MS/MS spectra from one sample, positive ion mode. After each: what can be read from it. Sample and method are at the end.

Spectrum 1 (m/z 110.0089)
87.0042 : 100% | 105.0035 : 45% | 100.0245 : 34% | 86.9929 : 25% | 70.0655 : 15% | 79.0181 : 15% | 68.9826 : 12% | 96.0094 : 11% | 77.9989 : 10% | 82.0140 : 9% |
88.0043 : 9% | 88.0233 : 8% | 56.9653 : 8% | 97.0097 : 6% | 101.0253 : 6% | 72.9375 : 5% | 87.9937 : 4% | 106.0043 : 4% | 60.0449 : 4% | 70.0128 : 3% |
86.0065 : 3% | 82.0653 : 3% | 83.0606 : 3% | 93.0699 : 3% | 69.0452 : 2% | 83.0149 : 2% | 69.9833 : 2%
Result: Probably not a sample metabolite as such: magnesium adduct ion, MgC3H4NO2+. (p = 0.94). Elutes at 3.2 min.

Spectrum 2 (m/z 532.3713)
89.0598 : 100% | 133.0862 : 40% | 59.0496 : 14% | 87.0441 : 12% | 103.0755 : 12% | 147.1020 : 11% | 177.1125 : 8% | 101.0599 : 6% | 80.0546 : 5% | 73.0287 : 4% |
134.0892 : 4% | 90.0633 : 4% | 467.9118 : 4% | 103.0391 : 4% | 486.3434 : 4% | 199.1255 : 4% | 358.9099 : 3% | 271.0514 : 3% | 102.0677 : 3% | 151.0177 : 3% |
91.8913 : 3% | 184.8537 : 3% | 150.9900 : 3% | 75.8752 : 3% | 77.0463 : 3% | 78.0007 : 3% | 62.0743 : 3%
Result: Ion C24H54NO11+, likely [M+NH4]+ of C24H50O11; structure open. Likely class: Organooxygen compounds. (p = 0.87). Elutes at 3.2 min.
Candidates for C24H50O11 [M+NH4]+, with the chance of each: COCCOCCOCCOCCOCCOCCOCCOCCOCCOCCOC(C)C (17%); not listed (83%)
Peaks: m/z 59.0496 C3H7O+; m/z 73.0287 C3H5O2+; m/z 87.0441 C4H7O2+; m/z 89.0598 C4H9O2+; m/z 101.0599 C5H9O2+; m/z 103.0755 C5H11O2+; m/z 133.0862 C6H13O3+; m/z 147.1020 C7H15O3+; m/z 177.1125 C8H17O4+

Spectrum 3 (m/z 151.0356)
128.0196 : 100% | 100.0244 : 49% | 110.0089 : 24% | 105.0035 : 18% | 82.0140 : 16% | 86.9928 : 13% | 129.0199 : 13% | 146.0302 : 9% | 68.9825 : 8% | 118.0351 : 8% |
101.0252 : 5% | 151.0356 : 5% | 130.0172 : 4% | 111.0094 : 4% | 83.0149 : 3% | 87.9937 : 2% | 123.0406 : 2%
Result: Probably not a sample metabolite as such: magnesium adduct ion, MgC5H7N2O2+. (p = 0.79). Elutes at 3.2 min.

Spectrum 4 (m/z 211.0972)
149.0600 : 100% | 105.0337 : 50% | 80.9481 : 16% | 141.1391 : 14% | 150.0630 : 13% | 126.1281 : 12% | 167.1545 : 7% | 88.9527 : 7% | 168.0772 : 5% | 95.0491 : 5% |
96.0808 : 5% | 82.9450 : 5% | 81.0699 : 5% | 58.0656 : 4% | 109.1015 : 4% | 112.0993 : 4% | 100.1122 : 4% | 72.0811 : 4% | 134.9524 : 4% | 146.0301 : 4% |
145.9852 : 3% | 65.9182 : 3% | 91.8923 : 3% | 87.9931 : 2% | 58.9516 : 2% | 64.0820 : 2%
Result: Ion formula probably C11H15O4+. This scan alone may not settle the call. (p = 0.89). Elutes at 3.2 min.
Candidates for C11H14O4 [M+H]+, with the chance of each: 2-(2-Hydroxyethoxy)ethyl benzoate, O=C(OCCOCCO)c1ccccc1 (16%); not listed (84%)
Peaks: m/z 81.0699 C6H9+; m/z 95.0491 C6H7O+; m/z 105.0337 C7H5O+; m/z 109.1015 C8H13+; m/z 149.0600 C9H9O2+ loss of C2H6O2

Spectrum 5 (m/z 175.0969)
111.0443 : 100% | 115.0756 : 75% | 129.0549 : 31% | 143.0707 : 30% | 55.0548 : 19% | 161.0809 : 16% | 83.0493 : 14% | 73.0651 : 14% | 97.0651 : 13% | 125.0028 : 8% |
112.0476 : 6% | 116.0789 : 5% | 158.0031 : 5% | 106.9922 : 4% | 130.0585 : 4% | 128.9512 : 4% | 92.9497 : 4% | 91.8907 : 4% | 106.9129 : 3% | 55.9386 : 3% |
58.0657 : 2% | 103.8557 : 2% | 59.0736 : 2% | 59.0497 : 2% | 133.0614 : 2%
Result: Likely Dimethyl adipate, COC(=O)CCCCC(=O)OC (C8H14O4, [M+H]+). Likely class: Fatty Acyls. (p = 0.77). Elutes at 3.3 min.
Candidates for C8H14O4 [M+H]+, with the chance of each: Dimethyl adipate, COC(=O)CCCCC(=O)OC (77%); not listed (23%)
Peaks: m/z 55.0548 C4H7+; m/z 73.0651 C4H9O+; m/z 83.0493 C5H7O+ loss of C3H8O3; m/z 97.0651 C6H9O+ loss of C2H6O3; m/z 111.0443 C6H7O2+ loss of C2H8O2; m/z 115.0756 C6H11O2+ (*CCCCC(=O)OC); m/z 129.0549 C6H9O3+ loss of C2H6O; m/z 143.0707 C7H11O3+ loss of CH4O; m/z 161.0809 C7H13O4+ loss of CH2

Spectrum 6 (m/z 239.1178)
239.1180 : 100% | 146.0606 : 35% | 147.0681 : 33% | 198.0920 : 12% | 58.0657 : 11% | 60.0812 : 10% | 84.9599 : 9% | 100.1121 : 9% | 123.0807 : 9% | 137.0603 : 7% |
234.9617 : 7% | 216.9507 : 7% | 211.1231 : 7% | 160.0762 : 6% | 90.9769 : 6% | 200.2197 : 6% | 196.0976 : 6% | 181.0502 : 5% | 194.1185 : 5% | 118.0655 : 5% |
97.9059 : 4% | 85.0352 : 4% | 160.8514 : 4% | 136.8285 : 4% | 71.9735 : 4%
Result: Ion formula probably C15H15N2O+. This scan alone may not settle the call. (p = 0.88). Elutes at 3.3 min.
Peaks: m/z 58.0657 C3H8N+; m/z 118.0655 C8H8N+; m/z 123.0807 C8H11O+; m/z 146.0606 C9H8NO+ loss of C6H7N; m/z 147.0681 C9H9NO+•; m/z 160.0762 C10H10NO+ loss of C5H5N; m/z 198.0920 C13H12NO+ loss of C2H3N; m/z 211.1231 C14H15N2+ loss of CO; m/z 239.1180 C15H15N2O+ precursor

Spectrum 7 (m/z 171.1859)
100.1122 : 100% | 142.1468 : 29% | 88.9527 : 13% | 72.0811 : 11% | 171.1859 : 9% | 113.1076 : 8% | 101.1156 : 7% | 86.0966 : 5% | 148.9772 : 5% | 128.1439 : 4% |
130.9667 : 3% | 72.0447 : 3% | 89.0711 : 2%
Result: Ion C10H23N2+, likely [M+H]+ of C10H22N2; structure open. (p = 0.88). Elutes at 3.3 min.
Candidates for C10H22N2 [M+H]+, with the chance of each: N,N,N',N'-tetraethylethene-1,2-diamine, CCN(C=CN(CC)CC)CC (17%); not listed (83%)
Peaks: m/z 72.0811 C4H10N+ loss of C6H13N; m/z 86.0966 C5H12N+ loss of C5H11N; m/z 100.1122 C6H14N+ loss of C4H9N; m/z 113.1076 C6H13N2+ loss of C4H10; m/z 128.1439 C8H18N+ loss of C2H5N; m/z 171.1859 C10H23N2+ precursor

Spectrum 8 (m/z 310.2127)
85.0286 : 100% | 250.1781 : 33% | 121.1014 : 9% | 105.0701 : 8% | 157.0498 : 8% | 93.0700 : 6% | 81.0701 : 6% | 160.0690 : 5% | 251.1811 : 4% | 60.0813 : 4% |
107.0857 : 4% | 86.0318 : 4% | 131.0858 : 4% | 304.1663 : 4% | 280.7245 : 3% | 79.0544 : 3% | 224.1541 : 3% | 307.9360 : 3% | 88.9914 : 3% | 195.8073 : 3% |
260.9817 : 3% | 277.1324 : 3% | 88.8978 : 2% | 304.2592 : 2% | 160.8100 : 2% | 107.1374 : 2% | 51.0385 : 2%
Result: Ion formula probably C16H28N3O3+. This ion alone may not settle the call. (p = 0.68). Elutes at 3.3 min.
Peaks: m/z 60.0813 C3H10N+; m/z 81.0701 C6H9+; m/z 85.0286 C4H5O2+; m/z 93.0700 C7H9+; m/z 105.0701 C8H9+; m/z 107.0857 C8H11+; m/z 121.1014 C9H13+

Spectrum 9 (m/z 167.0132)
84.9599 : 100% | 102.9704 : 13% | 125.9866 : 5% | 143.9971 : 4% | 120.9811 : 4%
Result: Reads as inorganic or metal-containing ion. (p = 0.80). Elutes at 3.3 min.

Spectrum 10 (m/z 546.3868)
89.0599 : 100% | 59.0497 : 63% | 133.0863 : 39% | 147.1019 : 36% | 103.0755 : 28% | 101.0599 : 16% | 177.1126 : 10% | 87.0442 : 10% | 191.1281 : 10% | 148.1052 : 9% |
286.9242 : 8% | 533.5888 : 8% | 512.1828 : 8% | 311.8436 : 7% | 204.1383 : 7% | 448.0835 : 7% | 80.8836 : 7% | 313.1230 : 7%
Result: Ion formula probably C25H56NO11+. (p = 0.61). Elutes at 3.4 min.
Candidates for C25H52O11 [M+NH4]+, with the chance of each: CCCCOCCOCCOCCOCCOCCOCCOCCOCCOCCOCCOC (24%); not listed (76%)
Peaks: m/z 59.0497 C3H7O+; m/z 87.0442 C4H7O2+; m/z 89.0599 C4H9O2+; m/z 101.0599 C5H9O2+; m/z 103.0755 C5H11O2+; m/z 133.0863 C6H13O3+; m/z 147.1019 C7H15O3+; m/z 177.1126 C8H17O4+; m/z 191.1281 C9H19O4+; m/z 204.1383 C13H18NO+

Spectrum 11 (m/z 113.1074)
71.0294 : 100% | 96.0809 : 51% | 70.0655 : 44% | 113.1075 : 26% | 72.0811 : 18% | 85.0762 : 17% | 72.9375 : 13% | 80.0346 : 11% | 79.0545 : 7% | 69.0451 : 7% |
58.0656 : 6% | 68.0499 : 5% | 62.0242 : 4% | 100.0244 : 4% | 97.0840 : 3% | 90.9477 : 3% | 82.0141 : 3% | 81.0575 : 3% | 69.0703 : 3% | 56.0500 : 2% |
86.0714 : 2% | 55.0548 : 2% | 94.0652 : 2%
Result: Ion C6H13N2+, likely [M+H]+ of C6H12N2; structure open. (p = 0.90). Elutes at 3.4 min.
Peaks: m/z 58.0656 C3H8N+ loss of C3H5N; m/z 68.0499 C4H6N+ loss of C2H7N; m/z 69.0451 C3H5N2+ loss of C3H8; m/z 70.0655 C4H8N+ loss of C2H5N; m/z 72.0811 C4H10N+ loss of C2H3N; m/z 85.0762 C4H9N2+ loss of C2H4; m/z 96.0809 C6H10N+ loss of NH3; m/z 113.1075 C6H13N2+ precursor

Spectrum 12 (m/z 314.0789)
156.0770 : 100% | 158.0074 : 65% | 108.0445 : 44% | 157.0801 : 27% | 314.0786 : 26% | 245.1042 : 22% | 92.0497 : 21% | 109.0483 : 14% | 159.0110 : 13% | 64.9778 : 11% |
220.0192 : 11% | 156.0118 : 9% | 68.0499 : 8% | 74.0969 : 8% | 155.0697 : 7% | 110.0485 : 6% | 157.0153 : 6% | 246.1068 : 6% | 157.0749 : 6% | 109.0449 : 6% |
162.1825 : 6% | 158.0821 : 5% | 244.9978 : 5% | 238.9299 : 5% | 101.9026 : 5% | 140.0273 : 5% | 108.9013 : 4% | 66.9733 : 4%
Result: By mass alone: 156.0770 C6H10N3O2+, 108.0445 C6H6NO+, 92.0497 C6H6N+, 74.0969 C4H12N+, 68.0499 C4H6N+. Elutes at 3.4 min.

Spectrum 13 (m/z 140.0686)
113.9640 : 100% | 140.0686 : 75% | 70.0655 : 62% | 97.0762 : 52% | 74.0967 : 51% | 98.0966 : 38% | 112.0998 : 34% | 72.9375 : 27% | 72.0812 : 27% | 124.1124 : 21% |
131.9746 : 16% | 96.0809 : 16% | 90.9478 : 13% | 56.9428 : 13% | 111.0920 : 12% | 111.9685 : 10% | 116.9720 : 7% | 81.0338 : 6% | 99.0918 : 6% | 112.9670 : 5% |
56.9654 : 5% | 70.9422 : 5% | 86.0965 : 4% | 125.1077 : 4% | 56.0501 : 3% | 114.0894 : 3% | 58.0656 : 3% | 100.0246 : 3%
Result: By mass alone: 72.0812 C4H10N+, 70.0655 C4H8N+. Possible markers: 70.0655 (proline immonium). Elutes at 3.5 min.

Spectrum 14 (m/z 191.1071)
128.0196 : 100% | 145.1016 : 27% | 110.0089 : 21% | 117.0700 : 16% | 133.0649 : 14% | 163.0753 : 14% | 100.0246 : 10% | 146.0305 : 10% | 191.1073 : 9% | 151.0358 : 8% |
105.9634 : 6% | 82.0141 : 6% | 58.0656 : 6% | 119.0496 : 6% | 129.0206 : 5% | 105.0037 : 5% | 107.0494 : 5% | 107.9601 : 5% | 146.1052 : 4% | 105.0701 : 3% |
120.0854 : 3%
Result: Composition C12H15O2+; not identified further. Much of the strong signal is not assigned to this ion. Elutes at 3.5 min.

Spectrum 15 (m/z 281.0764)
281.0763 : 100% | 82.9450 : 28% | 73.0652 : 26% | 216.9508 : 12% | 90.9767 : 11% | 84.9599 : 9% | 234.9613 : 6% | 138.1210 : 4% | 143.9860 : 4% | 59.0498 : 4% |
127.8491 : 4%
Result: Reads as inorganic or metal-containing ion. (p = 0.80). Elutes at 3.6 min.

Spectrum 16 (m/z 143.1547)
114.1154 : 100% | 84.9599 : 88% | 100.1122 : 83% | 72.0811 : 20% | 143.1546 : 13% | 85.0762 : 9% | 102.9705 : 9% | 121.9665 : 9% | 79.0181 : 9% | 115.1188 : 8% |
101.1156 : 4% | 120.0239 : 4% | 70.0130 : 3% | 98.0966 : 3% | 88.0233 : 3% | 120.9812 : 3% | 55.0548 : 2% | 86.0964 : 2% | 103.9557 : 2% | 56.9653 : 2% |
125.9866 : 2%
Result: Ion C8H19N2+, likely [M+H]+ of C8H18N2; structure open. (p = 0.75). Elutes at 3.6 min.
Peaks: m/z 72.0811 C4H10N+ loss of C4H9N; m/z 85.0762 C4H9N2+ loss of C4H10; m/z 100.1122 C6H14N+ loss of C2H5N; m/z 143.1546 C8H19N2+ precursor

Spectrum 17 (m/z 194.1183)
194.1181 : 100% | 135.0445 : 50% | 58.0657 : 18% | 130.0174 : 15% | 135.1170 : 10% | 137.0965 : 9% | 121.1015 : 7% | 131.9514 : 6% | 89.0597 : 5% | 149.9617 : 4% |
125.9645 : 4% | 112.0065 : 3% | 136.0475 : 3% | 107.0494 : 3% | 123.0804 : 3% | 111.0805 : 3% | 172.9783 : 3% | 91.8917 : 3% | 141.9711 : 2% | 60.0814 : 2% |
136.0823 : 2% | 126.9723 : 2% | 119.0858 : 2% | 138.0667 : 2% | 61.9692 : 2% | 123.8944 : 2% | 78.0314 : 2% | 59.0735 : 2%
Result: Ion formula probably C11H16NO2+. (p = 0.62). Elutes at 3.6 min.
Candidates, with the chance of each: (3-carboxyphenyl)methyl-trimethylazanium, C[N+](C)(C)Cc1cccc(C(=O)O)c1 as [M]+ (34%); (4-carboxyphenyl)methyl-trimethylazanium, C[N+](C)(C)Cc1ccc(C(=O)O)cc1 as [M]+ (12%); 1,3-Benzodioxolylbutanamine, CCC(N)Cc1ccc2c(c1)OCO2 as [M+H]+ (5%); not listed (49%)
Peaks: m/z 58.0657 C3H8N+; m/z 60.0814 C3H10N+; m/z 107.0494 C7H7O+ loss of C4H9NO; m/z 111.0805 C7H11O+ loss of C4H5NO; m/z 119.0858 C9H11+ loss of C2H5NO2; m/z 121.1015 C9H13+ loss of C2H3NO2; m/z 123.0804 C8H11O+ loss of C3H5NO; m/z 135.0445 C8H7O2+ loss of C3H9N; m/z 135.1170 C10H15+ loss of CHNO2; m/z 137.0965 C9H13O+ loss of C2H3NO; m/z 194.1181 C11H16NO2+ precursor

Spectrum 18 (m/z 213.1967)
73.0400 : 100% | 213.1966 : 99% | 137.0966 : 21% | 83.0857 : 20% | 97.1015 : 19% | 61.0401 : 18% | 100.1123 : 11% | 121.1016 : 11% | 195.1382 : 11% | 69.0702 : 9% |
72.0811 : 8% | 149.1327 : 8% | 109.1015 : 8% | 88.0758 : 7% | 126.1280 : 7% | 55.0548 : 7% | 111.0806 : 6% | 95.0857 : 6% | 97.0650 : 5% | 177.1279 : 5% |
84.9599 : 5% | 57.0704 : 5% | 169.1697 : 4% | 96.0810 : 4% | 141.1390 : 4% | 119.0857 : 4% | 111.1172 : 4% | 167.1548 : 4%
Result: Ion C12H25N2O+, likely [M+H]+ of C12H24N2O; structure open. (p = 0.85). Elutes at 3.6 min.
Peaks: m/z 55.0548 C4H7+; m/z 57.0704 C4H9+; m/z 69.0702 C5H9+; m/z 72.0811 C4H10N+; m/z 73.0400 C2H5N2O+; m/z 83.0857 C6H11+; m/z 88.0758 C4H10NO+; m/z 95.0857 C7H11+; m/z 96.0810 C6H10N+; m/z 97.0650 C6H9O+; m/z 97.1015 C7H13+; m/z 100.1123 C6H14N+; m/z 109.1015 C8H13+; m/z 111.0806 C7H11O+; m/z 121.1016 C9H13+ loss of C3H12N2O; m/z 126.1280 C8H16N+ loss of C4H9NO; m/z 149.1327 C11H17+ loss of CH8N2O; m/z 169.1697 C10H21N2+ loss of C2H4O; m/z 213.1966 C12H25N2O+ precursor

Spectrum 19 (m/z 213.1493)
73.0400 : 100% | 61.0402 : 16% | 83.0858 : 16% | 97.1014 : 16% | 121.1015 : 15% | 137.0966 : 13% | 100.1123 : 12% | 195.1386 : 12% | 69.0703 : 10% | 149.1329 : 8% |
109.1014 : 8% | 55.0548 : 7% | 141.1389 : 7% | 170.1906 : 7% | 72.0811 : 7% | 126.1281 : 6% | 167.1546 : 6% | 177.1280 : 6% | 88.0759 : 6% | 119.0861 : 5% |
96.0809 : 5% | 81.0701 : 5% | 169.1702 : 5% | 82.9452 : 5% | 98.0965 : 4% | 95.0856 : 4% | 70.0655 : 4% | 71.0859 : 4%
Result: Ion C12H21O3+, likely [M+H]+ of C12H20O3; structure open. Elutes at 3.6 min.

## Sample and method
Sample origin: Homo sapiens
Acquired on: Q Exactive
Material: serum
Study: U19 T1000 Serum Untargeted Metabolomics
Accession: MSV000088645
